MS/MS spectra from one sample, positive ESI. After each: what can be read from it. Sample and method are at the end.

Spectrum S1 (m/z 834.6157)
++++, >60%: 834.613 [C41H88NO15+ (precursor)] | ++, 5-25%: 89.059 [C4H9O2+] 133.085 [C6H13O3+] 177.112 [C8H17O4+] 501.264 817.591 [C41H85O15+ (loss of NH3)] | +, <5%: 85.101 [C6H13+] 87.044 [C4H7O2+] 90.063 113.135 117.090 [C6H13O2+] 127.148 [C9H19+] 131.070 [C6H11O3+] 141.165 221.142 242.280 271.262 [C17H35O2+] 285.085 818.589 819.594 831.503 832.508
-> Best ion formula, uncertain: C41H88NO15+. tR 393 s.
Possible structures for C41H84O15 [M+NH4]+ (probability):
- CCCCCCCCCCCCCOCCOCCOCCOCCOCCOCCOCCOCCOCCOCCOCCOCCOCCOCCO, p=0.31
- CC(C)CCCCCCCCCCOCCOCCOCCOCCOCCOCCOCCOCCOCCOCCOCCOCCOCCOCCO, p=0.05
- other, p=0.64

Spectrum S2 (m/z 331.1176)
++++, >60%: 149.059 [C9H9O2+ (loss of C9H10O4)] | +++, 25-60%: 165.054 [C9H9O3+ (loss of C9H10O3)] | ++, 5-25%: 105.034 [C7H5O+] 121.030 150.062 | +, <5%: 166.058
-> Likely formula C18H18O6 ([M+H]+, ion C18H19O6+). This scan alone may not settle the call. tR 273 s.
Possible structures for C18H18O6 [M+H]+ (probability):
- O=C(OCCOCCOC(=O)c1ccc(O)cc1)c1ccccc1 (in silico), p=0.14
- O=C(OCCOCCOC(=O)c1ccccc1O)c1ccccc1 (in silico), p=0.03
- other, p=0.83

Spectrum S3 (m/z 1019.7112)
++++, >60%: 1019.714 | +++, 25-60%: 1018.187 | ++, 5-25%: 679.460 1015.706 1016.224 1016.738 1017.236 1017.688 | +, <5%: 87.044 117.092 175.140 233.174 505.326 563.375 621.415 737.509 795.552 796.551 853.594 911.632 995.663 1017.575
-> By mass alone: 87.044 C4H7O2+. tR 622 s.

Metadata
Organism or sample type: Homo sapiens
Mass spectrometer: maXis
Preparation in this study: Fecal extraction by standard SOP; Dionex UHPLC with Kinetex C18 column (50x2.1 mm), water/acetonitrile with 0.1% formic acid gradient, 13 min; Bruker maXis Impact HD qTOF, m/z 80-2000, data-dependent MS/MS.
This injection: material: feces
Study: Danone fermentation study
